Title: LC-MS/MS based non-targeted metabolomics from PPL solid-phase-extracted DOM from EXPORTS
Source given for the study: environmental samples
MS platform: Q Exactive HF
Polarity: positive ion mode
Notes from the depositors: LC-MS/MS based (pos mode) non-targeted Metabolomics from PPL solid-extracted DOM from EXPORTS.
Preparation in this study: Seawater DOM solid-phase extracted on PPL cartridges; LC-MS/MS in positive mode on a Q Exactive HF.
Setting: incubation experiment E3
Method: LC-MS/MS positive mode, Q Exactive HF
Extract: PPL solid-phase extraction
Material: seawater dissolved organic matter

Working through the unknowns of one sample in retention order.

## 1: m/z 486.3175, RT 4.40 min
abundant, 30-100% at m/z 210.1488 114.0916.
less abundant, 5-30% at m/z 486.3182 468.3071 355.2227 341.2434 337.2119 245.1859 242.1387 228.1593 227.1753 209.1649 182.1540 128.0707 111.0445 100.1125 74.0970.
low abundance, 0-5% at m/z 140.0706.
[M+H]+ of C24H43N3O7; a weak lead is O=C(O)CCCCCNC(=O)CCCCCNC(=O)CCCCCNC(=O)CCCCC(=O)O or something close to it. Class: Carboxylic acids and derivatives.
Ranked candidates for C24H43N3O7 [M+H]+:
O=C(O)CCCCCNC(=O)CCCCCNC(=O)CCCCCNC(=O)CCCCC(=O)O (0.18)
none of these (0.82)
Peak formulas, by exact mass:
486.3182: C24H44N3O7+ precursor
468.3071: C24H42N3O6+ (H2O lost)
355.2227: C18H31N2O5+
341.2434: C18H33N2O4+
245.1859: C12H25N2O3+
242.1387: C12H20NO4+
228.1593: C12H22NO3+
227.1753: C12H23N2O2+
210.1488: C12H20NO2+
209.1649: C12H21N2O+
182.1540: C11H20NO+
140.0706: C7H10NO2+
128.0707: C6H10NO2+
114.0916: C6H12NO+
111.0445: C6H7O2+
100.1125: C6H14N+
74.0970: C4H12N+

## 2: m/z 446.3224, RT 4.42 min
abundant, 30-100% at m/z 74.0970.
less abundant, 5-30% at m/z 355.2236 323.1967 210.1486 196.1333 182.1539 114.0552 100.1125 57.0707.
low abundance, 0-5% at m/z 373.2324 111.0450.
C22H44N3O6+; most likely C22H40N2O6 as [M+NH4]+. No structure assigned. Class: Fatty Acyls. This scan alone may not settle the call.
Peak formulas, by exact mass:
210.1486: C12H20NO2+
196.1333: C11H18NO2+
182.1539: C11H20NO+
114.0552: C5H8NO2+
111.0450: C6H7O2+
100.1125: C6H14N+
74.0970: C4H12N+
57.0707: C4H9+

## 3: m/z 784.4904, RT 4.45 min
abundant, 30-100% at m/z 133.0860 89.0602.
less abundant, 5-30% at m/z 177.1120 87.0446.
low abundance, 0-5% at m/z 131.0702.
Likely HO-PEG17-OH, OCCOCCOCCOCCOCCOCCOCCOCCOCCOCCOCCOCCOCCOCCOCCOCCOCCO (C34H70O18, [M+NH4]+). Class: Organooxygen compounds.
Ranked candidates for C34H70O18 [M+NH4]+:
HO-PEG17-OH, OCCOCCOCCOCCOCCOCCOCCOCCOCCOCCOCCOCCOCCOCCOCCOCCOCCO (0.87)
none of these (0.13)
Peak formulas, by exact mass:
177.1120: C8H17O4+
133.0860: C6H13O3+
131.0702: C6H11O3+
89.0602: C4H9O2+
87.0446: C4H7O2+

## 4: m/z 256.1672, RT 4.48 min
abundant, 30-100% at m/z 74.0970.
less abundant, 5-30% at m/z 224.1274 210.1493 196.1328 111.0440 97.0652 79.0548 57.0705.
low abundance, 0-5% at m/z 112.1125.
Tentative composition C17H22NO+.
Peak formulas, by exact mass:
112.1125: C7H14N+
97.0652: C6H9O+
79.0548: C6H7+
74.0970: C4H12N+
57.0705: C4H9+

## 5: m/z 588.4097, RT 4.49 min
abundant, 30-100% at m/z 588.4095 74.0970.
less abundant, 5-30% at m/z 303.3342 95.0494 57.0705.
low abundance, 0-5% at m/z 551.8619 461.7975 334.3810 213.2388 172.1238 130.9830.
C30H55N5NaO5+; most likely C30H55N5O5 as [M+Na]+. No structure assigned. Class: Lactams. Another ion of the same compound would help confirm this.
Peak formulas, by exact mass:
588.4095: C30H55N5NaO5+ precursor
95.0494: C6H7O+
74.0970: C4H12N+
57.0705: C4H9+

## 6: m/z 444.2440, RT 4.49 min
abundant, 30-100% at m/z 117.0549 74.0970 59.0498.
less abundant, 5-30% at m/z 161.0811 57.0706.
Low-mass fragments fit 161.0811 C7H13O4+, 117.0549 C5H9O3+, 74.0970 C4H12N+, 57.0706 C4H9+. No confident formula. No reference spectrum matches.

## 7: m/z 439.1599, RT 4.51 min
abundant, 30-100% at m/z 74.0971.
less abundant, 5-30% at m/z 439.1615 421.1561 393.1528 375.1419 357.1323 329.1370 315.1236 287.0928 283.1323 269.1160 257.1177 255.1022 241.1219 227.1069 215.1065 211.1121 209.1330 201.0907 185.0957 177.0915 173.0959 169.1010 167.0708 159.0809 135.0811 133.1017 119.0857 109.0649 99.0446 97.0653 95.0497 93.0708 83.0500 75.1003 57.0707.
Tentative composition C21H27O10+.
Peak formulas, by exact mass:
439.1615: C21H27O10+ precursor
315.1236: C18H19O5+
287.0928: C16H15O5+
257.1177: C16H17O3+
255.1022: C16H15O3+
227.1069: C15H15O2+
215.1065: C14H15O2+
211.1121: C15H15O+
209.1330: C16H17+
201.0907: C13H13O2+
185.0957: C13H13O+
177.0915: C11H13O2+
173.0959: C12H13O+
169.1010: C13H13+
167.0708: C9H11O3+
159.0809: C11H11O+
135.0811: C9H11O+
133.1017: C10H13+
119.0857: C9H11+
109.0649: C7H9O+
99.0446: C5H7O2+
97.0653: C6H9O+
95.0497: C6H7O+
93.0708: C7H9+
83.0500: C5H7O+
57.0707: C4H9+

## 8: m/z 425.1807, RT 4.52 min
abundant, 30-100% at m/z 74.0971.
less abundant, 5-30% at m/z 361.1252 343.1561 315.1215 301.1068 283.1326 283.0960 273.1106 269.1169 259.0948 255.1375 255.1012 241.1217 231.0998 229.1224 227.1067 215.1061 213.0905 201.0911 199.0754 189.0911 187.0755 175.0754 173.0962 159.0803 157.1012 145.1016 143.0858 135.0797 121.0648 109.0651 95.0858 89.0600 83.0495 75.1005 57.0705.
Tentative composition C21H29O9+.
